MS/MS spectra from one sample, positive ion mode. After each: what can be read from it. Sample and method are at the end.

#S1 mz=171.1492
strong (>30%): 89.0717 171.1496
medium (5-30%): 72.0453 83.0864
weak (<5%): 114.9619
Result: Fragments with one fitting formula: 89.0717 C3H9N2O+, 83.0864 C6H11+, 72.0453 C3H6NO+. Retention 26.9 min.

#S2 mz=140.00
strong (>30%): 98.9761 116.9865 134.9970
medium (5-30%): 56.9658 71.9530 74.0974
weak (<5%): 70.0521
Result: Likely inorganic or metal-containing ion. Confidence 0.80. Retention 26.2 min.

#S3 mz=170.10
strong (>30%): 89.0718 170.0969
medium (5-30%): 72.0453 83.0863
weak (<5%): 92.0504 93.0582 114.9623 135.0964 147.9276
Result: Fragments with one fitting formula: 83.0863 C6H11+. Retention 27.1 min.

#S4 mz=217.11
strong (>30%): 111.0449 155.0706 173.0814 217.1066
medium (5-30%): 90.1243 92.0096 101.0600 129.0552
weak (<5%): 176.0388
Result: Not annotated. Retention 26.2 min.

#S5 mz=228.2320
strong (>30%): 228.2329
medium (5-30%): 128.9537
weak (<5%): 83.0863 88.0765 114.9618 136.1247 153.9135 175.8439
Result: Fragments with one fitting formula: 88.0765 C4H10NO+, 83.0863 C6H11+. Retention 26.7 min.

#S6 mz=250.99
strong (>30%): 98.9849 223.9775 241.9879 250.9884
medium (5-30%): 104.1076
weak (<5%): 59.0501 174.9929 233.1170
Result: Likely inorganic or metal-containing ion. Confidence 0.80. Retention 26.8 min.

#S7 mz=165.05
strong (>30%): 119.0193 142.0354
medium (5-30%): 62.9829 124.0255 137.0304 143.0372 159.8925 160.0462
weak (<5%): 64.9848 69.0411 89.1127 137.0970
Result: Likely magnesium adduct ion: MgC6H9N2O2+. Confidence 0.94. Retention 26.7 min.

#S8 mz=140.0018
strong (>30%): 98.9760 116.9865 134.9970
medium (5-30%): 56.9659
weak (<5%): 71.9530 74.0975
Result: Likely inorganic or metal-containing ion. Confidence 0.80. Retention 27.1 min.

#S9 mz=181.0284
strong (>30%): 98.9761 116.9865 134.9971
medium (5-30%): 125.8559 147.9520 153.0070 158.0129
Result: Likely calcium adduct ion: CaC6H9N2O2+. Confidence 0.89. Retention 26.8 min.

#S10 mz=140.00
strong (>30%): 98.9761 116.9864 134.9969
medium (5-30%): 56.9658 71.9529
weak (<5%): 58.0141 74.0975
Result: Likely inorganic or metal-containing ion. Confidence 0.80. Retention 26.9 min.

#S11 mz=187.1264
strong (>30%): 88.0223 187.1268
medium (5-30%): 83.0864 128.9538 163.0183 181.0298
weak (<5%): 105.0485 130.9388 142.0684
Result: Fragments with one fitting formula: 83.0864 C6H11+. Retention 26.4 min.

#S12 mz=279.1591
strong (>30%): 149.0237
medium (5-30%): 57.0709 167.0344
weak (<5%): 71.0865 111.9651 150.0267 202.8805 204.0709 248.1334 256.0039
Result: Unassigned. Retention 27.0 min.

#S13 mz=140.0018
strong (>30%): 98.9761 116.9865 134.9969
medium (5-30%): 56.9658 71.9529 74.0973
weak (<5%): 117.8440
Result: Likely inorganic or metal-containing ion. Confidence 0.80. Retention 26.4 min.

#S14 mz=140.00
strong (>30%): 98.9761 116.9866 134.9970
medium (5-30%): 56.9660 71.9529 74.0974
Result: Likely inorganic or metal-containing ion. Confidence 0.80. Retention 26.6 min.

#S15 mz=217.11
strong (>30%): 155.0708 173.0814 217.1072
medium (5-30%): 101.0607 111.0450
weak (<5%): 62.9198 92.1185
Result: Unassigned. Retention 27.2 min.

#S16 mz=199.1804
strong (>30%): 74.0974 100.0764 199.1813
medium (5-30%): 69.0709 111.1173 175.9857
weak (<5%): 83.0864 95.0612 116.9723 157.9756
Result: Fragments with one fitting formula: 111.1173 C8H15+, 100.0764 C5H10NO+. Retention 26.4 min.

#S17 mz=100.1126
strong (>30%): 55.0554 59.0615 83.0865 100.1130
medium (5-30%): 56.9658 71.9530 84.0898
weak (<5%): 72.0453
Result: Fragments with one fitting formula: 83.0865 C6H11+. Retention 27.2 min.

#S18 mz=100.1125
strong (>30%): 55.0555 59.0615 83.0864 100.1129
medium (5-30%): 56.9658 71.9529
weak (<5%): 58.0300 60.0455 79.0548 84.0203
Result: Fragments with one fitting formula: 83.0864 C6H11+. Retention 26.6 min.

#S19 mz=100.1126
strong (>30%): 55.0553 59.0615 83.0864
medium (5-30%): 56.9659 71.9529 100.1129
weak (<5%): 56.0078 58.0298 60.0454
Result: Fragments with one fitting formula: 83.0864 C6H11+. Retention 26.3 min.

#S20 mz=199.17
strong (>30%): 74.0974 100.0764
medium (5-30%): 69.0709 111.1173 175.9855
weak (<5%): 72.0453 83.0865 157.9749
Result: Fragments with one fitting formula: 111.1173 C8H15+. Retention 27.0 min.

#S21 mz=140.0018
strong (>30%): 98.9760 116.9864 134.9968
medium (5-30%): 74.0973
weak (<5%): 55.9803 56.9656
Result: Likely inorganic or metal-containing ion. Confidence 0.80. Retention 26.8 min.

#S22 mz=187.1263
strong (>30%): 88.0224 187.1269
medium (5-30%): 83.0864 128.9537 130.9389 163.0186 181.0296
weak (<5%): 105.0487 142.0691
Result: Fragments with one fitting formula: 83.0864 C6H11+. Retention 26.9 min.

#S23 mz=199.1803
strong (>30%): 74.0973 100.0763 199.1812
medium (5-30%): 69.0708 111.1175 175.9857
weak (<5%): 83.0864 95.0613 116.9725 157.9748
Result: Fragments with one fitting formula: 111.1175 C8H15+, 100.0763 C5H10NO+, 74.0973 C4H12N+. Retention 26.8 min.

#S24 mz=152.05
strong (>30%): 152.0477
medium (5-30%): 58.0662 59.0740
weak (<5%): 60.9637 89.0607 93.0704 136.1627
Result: Fragments with one fitting formula: 89.0607 C4H9O2+. Retention 27.0 min.

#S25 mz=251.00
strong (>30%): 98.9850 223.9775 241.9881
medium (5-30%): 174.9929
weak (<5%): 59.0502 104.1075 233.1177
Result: Likely inorganic or metal-containing ion. Confidence 0.80. Retention 26.5 min.

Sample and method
Organism or sample type: Bradyrhizobium
Instrument: Q Exactive
Preparation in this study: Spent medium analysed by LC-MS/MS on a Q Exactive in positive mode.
This injection: material: spent medium; method: Q Exactive, positive mode, LC-MS/MS; treatment: bacterial isolate incubation in plant exudates; strain: URHA0013
Dataset: Avena isolates exudates uptake
Repository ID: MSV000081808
